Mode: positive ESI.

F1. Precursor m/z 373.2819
129.102; 100
197.165; 5 <C11H21N2O+>
242.187; 17 <C12H24N3O2+>
260.197; 22 <C12H26N3O3+>
373.281; 9 <C18H37N4O4+ precursor>
Interpretation: [M+H]+ of C18H36N4O4; a weak lead is Lys-Ile-Leu, CCC(C)C(NC(=O)C(N)CCCCN)C(=O)NC(CC(C)C)C(=O)O or something close to it. Confidence 0.52. Eluted at 2.0 min.

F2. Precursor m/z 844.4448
127.087; 5 <C6H11N2O+>
129.102; 11
147.113; 5 <C6H15N2O2+>
199.108; 6 <C9H15N2O3+>
227.103; 24 <C10H15N2O4+>
230.114; 10 <C9H16N3O4+>
257.161; 7 <C11H21N4O3+>
258.145; 10 <C11H20N3O4+>
275.172; 8 <C11H23N4O4+>
310.140; 14
328.151; 20
345.176; 7
358.209; 4
376.220; 36
412.184; 5
438.199; 11
456.209; 20
474.220; 5
566.296; 6 <C29H44NO10+>
584.305; 16
585.296; 4
602.316; 100
603.318; 20
715.401; 5
826.431; 6 <C36H60N9O13+>
844.443; 67 <C36H62N9O14+ precursor>
Interpretation: Tentative composition C36H62N9O14+. Confidence 0.68. Eluted at 1.9 min.

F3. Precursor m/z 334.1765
120.081; 24
129.102; 5
141.102; 20 <C7H13N2O+>
157.076; 5 <C10H9N2+>
169.097; 12 <C8H13N2O2+>
175.086; 6 <C10H11N2O+>
188.148; 4
217.134; 100 <C13H17N2O+>
218.138; 9
237.124; 32 <C12H17N2O3+>
245.129; 30 <C14H17N2O2+>
246.132; 4
263.139; 34 <C14H19N2O3+>
316.166; 19 <C17H22N3O3+>
334.176; 14 <C17H24N3O4+ precursor>
Interpretation: [M+H]+ of C17H23N3O4; a weak lead is Pro-Phe-Ala, CC(NC(=O)C(Cc1ccccc1)NC(=O)C1CCCN1)C(=O)O or something close to it. Class: Polypeptides. Confidence 0.52. Eluted at 2.0 min.
Ranked candidates for C17H23N3O4 [M+H]+: Pro-Phe-Ala, CC(NC(=O)C(Cc1ccccc1)NC(=O)C1CCCN1)C(=O)O: 0.37 | other: 0.63

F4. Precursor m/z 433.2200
120.081; 4
129.102; 6
166.087; 7 <C9H12NO2+>
209.093; 5 <C10H13N2O3+>
240.146; 4 <C10H18N5O2+>
251.114; 7 <C11H15N4O3+>
268.141; 13 <C11H18N5O3+>
286.151; 65 <C11H20N5O4+>
287.155; 4
405.225; 4 <C19H29N6O4+>
433.220; 100 <C20H29N6O5+ precursor>
Interpretation: C20H29N6O5+; most likely C20H28N6O5 as [M+H]+. No structure assigned. Class: Polypeptides. Confidence 0.87. Eluted at 2.0 min.

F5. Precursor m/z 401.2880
110.071; 6 <C5H8N3+>
115.087; 3 <C5H11N2O+>
116.071; 7 <C5H10NO2+>
120.081; 4
129.102; 10
132.102; 2 <C6H14NO2+>
136.076; 3 <C8H10NO+>
143.118; 4 <C7H15N2O+>
158.093; 3 <C6H12N3O2+>
171.077; 4 <C7H11N2O3+>
171.113; 3 <C8H15N2O2+>
175.119; 33 <C6H15N4O2+>
183.150; 3 <C10H19N2O+>
187.108; 2 <C8H15N2O3+>
199.181; 5 <C11H23N2O+>
227.176; 4 <C12H23N2O2+>
229.156; 3 <C11H21N2O3+>
253.166; 8 <C12H21N4O2+>
263.140; 8
270.194; 3 <C12H24N5O2+>
271.177; 6 <C12H23N4O3+>
281.148; 5
288.156; 3
288.204; 27 <C12H26N5O3+>
289.207; 2
366.250; 3 <C18H32N5O3+>
384.262; 5 <C18H34N5O4+>
401.288; 100 <C18H37N6O4+ precursor>
Interpretation: Likely IIR, CCC(C)C(N)C(=O)NC(C(=O)NC(CCCN=C(N)N)C(=O)O)C(C)CC or a close isomer (C18H36N6O4, [M+H]+). Confidence 0.81. Eluted at 2.1 min.

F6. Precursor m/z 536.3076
120.081; 3
129.102; 9
136.076; 4 <C8H10NO+>
393.212; 25 <C17H30N4NaO5+>
437.238; 15 <C19H34N4NaO6+>
492.280; 82
493.283; 14
536.306; 100 <C24H43N5NaO7+ precursor>
Interpretation: Tentative composition C24H43N5NaO7+. Confidence 0.55. Eluted at 2.4 min.

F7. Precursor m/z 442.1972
110.071; 8 <C5H8N3+>
116.071; 8 <C5H10NO2+>
120.081; 4
129.102; 15
136.076; 43 <C8H10NO+>
175.119; 5
182.081; 6 <C9H12NO3+>
183.113; 5 <C9H15N2O2+>
212.103; 5 <C9H14N3O3+>
213.124; 5 <C10H17N2O3+>
215.140; 5 <C10H19N2O3+>
228.135; 14 <C10H18N3O3+>
229.155; 16 <C11H21N2O3+>
233.129; 100 <C13H17N2O2+>
234.133; 10
245.114; 8 <C10H17N2O5+>
261.124; 31 <C14H17N2O3+>
279.134; 74 <C14H19N2O4+>
280.138; 8
345.145; 15 <C18H21N2O5+>
399.272; 6
442.198; 8 <C23H28N3O6+ precursor>
Interpretation: [M+H]+ of C23H27N3O6; a weak lead is Pro-Tyr-Tyr, O=C(O)C(Cc1ccc(O)cc1)NC(=O)C(Cc1ccc(O)cc1)NC(=O)C1CCCN1 or something close to it. Confidence 0.52. Eluted at 2.0 min.
Ranked candidates for C23H27N3O6 [M+H]+: Pro-Tyr-Tyr, O=C(O)C(Cc1ccc(O)cc1)NC(=O)C(Cc1ccc(O)cc1)NC(=O)C1CCCN1: 0.38 | other: 0.62

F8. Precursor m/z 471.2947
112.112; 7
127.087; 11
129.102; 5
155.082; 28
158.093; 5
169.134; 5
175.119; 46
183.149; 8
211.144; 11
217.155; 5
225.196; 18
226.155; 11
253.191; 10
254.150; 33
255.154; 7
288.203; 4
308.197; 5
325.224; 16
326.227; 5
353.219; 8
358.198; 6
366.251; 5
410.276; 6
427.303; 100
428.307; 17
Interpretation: By mass alone: 169.134 C9H17N2O+, 155.082 C7H11N2O2+, 127.087 C6H11N2O+, 112.112 C7H14N+. Eluted at 2.3 min.

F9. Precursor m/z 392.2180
120.081; 5
166.086; 5 <C9H12NO2+>
183.149; 13 <C10H19N2O+>
211.144; 10 <C11H19N2O2+>
217.134; 4 <C13H17N2O+>
245.114; 20 <C10H17N2O5+>
279.134; 100 <C14H19N2O4+>
280.138; 11
392.219; 6 <C20H30N3O5+ precursor>
Interpretation: [M+H]+ of C20H29N3O5; a weak lead is Ile-Pro-Tyr, CCC(C)C(N)C(=O)N1CCCC1C(=O)NC(Cc1ccc(O)cc1)C(=O)O or something close to it. Confidence 0.52. Eluted at 2.1 min.
Ranked candidates for C20H29N3O5 [M+H]+: Ile-Pro-Tyr, CCC(C)C(N)C(=O)N1CCCC1C(=O)NC(Cc1ccc(O)cc1)C(=O)O: 0.16 | Leu-Pro-Tyr, CC(C)CC(N)C(=O)N1CCCC1C(=O)NC(Cc1ccc(O)cc1)C(=O)O: 0.11 | other: 0.73

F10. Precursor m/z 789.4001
129.103; 27
155.081; 11 <C7H11N2O2+>
169.134; 30 <C9H17N2O+>
171.077; 15 <C7H11N2O3+>
181.097; 9 <C9H13N2O2+>
187.071; 11 <C7H11N2O4+>
197.129; 28 <C10H17N2O2+>
199.108; 27 <C9H15N2O3+>
243.134; 15 <C11H19N2O4+>
268.129; 27 <C12H18N3O4+>
298.176; 22 <C14H24N3O4+>
355.162; 14
361.136; 16
367.198; 18
385.209; 12
454.230; 19
472.241; 13 <C20H34N5O8+>
501.267; 11
511.253; 9
559.236; 33 <C22H35N6O11+>
630.311; 12
658.306; 42
672.321; 10
676.315; 11 <C27H46N7O13+>
690.331; 55 <C28H48N7O13+>
691.333; 11
771.391; 19 <C33H55N8O13+>
789.398; 100 <C33H57N8O14+ precursor>
Interpretation: Tentative composition C33H57N8O14+. Confidence 0.66. Eluted at 2.2 min.

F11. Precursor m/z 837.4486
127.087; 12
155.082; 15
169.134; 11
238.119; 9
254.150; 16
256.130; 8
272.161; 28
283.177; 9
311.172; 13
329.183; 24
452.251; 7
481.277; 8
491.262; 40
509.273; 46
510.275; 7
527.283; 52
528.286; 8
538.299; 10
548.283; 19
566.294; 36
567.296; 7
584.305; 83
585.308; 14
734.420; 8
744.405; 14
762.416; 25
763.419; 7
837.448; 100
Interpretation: Mass differences fit C2H5NO2 to 762.416. By mass alone: 169.134 C9H17N2O+, 155.082 C7H11N2O2+, 127.087 C6H11N2O+. Eluted at 2.3 min.

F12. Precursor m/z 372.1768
102.055; 31 <C4H8NO2+>
129.066; 4 <C5H9N2O2+>
129.102; 12
130.050; 33 <C5H8NO3+>
141.066; 5 <C6H9N2O2+>
148.061; 100 <C5H10NO4+>
155.082; 4 <C7H11N2O2+>
197.129; 77 <C10H17N2O2+>
215.139; 4 <C10H19N2O3+>
225.124; 10 <C11H17N2O3+>
Interpretation: C16H26N3O7+; most likely C16H25N3O7 as [M+H]+. No structure assigned. Confidence 0.90. Eluted at 1.9 min.
Ranked candidates for C16H25N3O7 [M+H]+: CC(C)CC(NC(=O)C1CCC(=O)N1)C(=O)NC(CCC(=O)O)C(=O)O (in silico): 0.11 | CCC(C)C(NC(=O)C1CCC(=O)N1)C(=O)NC(CCC(=O)O)C(=O)O (in silico): 0.03 | other: 0.86

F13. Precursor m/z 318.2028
132.102; 4 <C6H14NO2+>
159.113; 100 <C7H15N2O2+>
160.116; 4
173.129; 27 <C8H17N2O2+>
187.108; 23 <C8H15N2O3+>
201.123; 5 <C9H17N2O3+>
Interpretation: C14H28N3O5+; most likely C14H27N3O5 as [M+H]+. No structure assigned. Confidence 1.00. Eluted at 1.8 min.
Ranked candidates for C14H27N3O5 [M+H]+: Ser-Val-Leu, CC(C)CC(NC(=O)C(NC(=O)C(N)CO)C(C)C)C(=O)O: 0.25 | Ser-Val-Ile, CCC(C)C(NC(=O)C(NC(=O)C(N)CO)C(C)C)C(=O)O: 0.12 | other: 0.63

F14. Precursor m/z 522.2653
102.055; 9 <C4H8NO2+>
118.086; 68 <C5H12NO2+>
120.081; 9
129.102; 15
132.102; 6 <C6H14NO2+>
144.066; 11 <C6H10NO3+>
183.149; 12 <C10H19N2O+>
197.129; 21 <C10H17N2O2+>
211.145; 10 <C11H19N2O2+>
212.129; 8 <C11H18NO3+>
215.139; 46 <C10H19N2O3+>
221.129; 54 <C12H17N2O2+>
225.124; 17 <C11H17N2O3+>
227.176; 13 <C12H23N2O2+>
231.171; 14 <C11H23N2O3+>
239.139; 100 <C12H19N2O3+>
243.134; 24 <C11H19N2O4+>
249.124; 38 <C13H17N2O3+>
257.150; 92 <C12H21N2O4+>
258.154; 6
267.134; 25 <C13H19N2O4+>
285.145; 31 <C13H21N2O5+>
293.114; 7
293.150; 23
321.145; 10
323.161; 12
341.171; 45 <C16H25N2O6+>
438.228; 6
Interpretation: Tentative composition C22H40N3O11+. Confidence 0.67. Eluted at 2.3 min.

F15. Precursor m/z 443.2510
102.055; 15 <C4H8NO2+>
110.072; 17 <C5H8N3+>
116.071; 19 <C5H10NO2+>
120.066; 64
120.081; 27
129.102; 42
136.076; 100 <C8H10NO+>
143.118; 15 <C7H15N2O+>
169.134; 26 <C9H17N2O+>
175.119; 28 <C6H15N4O2+>
183.113; 54 <C9H15N2O2+>
183.150; 16 <C10H19N2O+>
185.093; 17 <C8H13N2O3+>
197.129; 18 <C10H17N2O2+>
211.108; 27 <C10H15N2O3+>
211.144; 15 <C11H19N2O2+>
213.087; 26 <C9H13N2O4+>
215.139; 55 <C10H19N2O3+>
229.155; 57 <C11H21N2O3+>
233.150; 61 <C10H21N2O4+>
279.134; 32 <C14H19N2O4+>
280.138; 26
281.151; 19
296.197; 27 <C15H26N3O3+>
299.139; 82 <C17H19N2O3+>
312.156; 11 <C14H22N3O5+>
324.192; 15 <C16H26N3O4+>
425.240; 17 <C20H33N4O6+>
Interpretation: Tentative composition C20H35N4O7+. Confidence 0.70. Eluted at 2.4 min.

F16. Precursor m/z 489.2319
120.081; 7
129.102; 6
148.061; 5 <C5H10NO4+>
183.149; 5 <C10H19N2O+>
201.106; 5
211.144; 7 <C11H19N2O2+>
213.124; 6 <C10H17N2O3+>
217.134; 31 <C13H17N2O+>
229.119; 8 <C10H17N2O4+>
245.078; 7 <C12H14NaO4+>
245.114; 100 <C10H17N2O5+>
245.128; 17 <C14H17N2O2+>
246.117; 7
261.145; 8 <C11H21N2O5+>
330.167; 4
342.166; 11 <C15H24N3O6+>
342.185; 11
358.162; 5
358.198; 11 <C16H28N3O6+>
489.236; 10 <C22H34N4NaO7+ precursor>
Interpretation: Tentative composition C22H34N4NaO7+. Another ion of the same compound would help confirm this. Confidence 0.56. Eluted at 2.1 min.

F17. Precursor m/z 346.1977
110.071; 5 <C5H8N3+>
112.076; 6 <C6H10NO+>
118.086; 5 <C5H12NO2+>
120.081; 8
129.102; 10
132.081; 6 <C9H10N+>
132.102; 39 <C6H14NO2+>
143.118; 13 <C7H15N2O+>
169.097; 58 <C8H13N2O2+>
183.113; 15 <C9H15N2O2+>
187.108; 93 <C8H15N2O3+>
188.111; 5
201.124; 64 <C9H17N2O3+>
201.138; 10
202.127; 5
212.092; 9 <C10H14NO4+>
215.103; 95 <C9H15N2O4+>
216.106; 6
229.119; 34 <C10H17N2O4+>
233.114; 13 <C9H17N2O5+>
247.129; 100 <C10H19N2O5+>
248.133; 6
249.123; 8 <C13H17N2O3+>
257.128; 4 <C15H17N2O2+>
282.182; 5 <C14H24N3O3+>
305.150; 9
Interpretation: [M+H]+ of C15H27N3O6; a weak lead is Ile-Asp-Val, CCC(C)C(N)C(=O)NC(CC(=O)O)C(=O)NC(C(=O)O)C(C)C or something close to it. Class: Polypeptides. Confidence 0.51. Eluted at 2.0 min.

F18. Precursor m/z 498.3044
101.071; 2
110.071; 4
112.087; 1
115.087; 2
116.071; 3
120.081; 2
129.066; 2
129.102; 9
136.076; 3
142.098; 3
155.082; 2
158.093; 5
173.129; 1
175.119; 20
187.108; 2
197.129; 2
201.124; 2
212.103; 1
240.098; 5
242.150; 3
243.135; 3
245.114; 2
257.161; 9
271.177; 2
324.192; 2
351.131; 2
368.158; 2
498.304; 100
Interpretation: By mass alone: 173.129 C8H17N2O2+, 158.093 C6H12N3O2+, 155.082 C7H11N2O2+, 142.098 C6H12N3O+, 136.076 C8H10NO+, 129.066 C5H9N2O2+, 116.071 C5H10NO2+, 115.087 C5H11N2O+, 112.087 C5H10N3+, 110.071 C5H8N3+, 101.071 C4H9N2O+. Often a marker: 110.071 (histidine immonium); isomers are possible. Eluted at 1.9 min.

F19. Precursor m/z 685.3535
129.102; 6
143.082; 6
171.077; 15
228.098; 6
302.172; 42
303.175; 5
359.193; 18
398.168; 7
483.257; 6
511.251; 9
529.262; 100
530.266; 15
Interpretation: By mass alone: 171.077 C7H11N2O3+, 143.082 C6H11N2O2+. Eluted at 2.0 min.

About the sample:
Species: Variovorax sp. OK202
Instrument: Q Exactive
Study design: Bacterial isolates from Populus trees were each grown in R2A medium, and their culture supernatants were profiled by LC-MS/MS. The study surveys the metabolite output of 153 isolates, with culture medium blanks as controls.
Strain: Variovorax sp. OK202
Medium: R2A
Extract: methanol-water (1:1)
Method: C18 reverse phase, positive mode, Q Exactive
Material: culture supernatant
Project: Populus trees 153 microbial isolates
MassIVE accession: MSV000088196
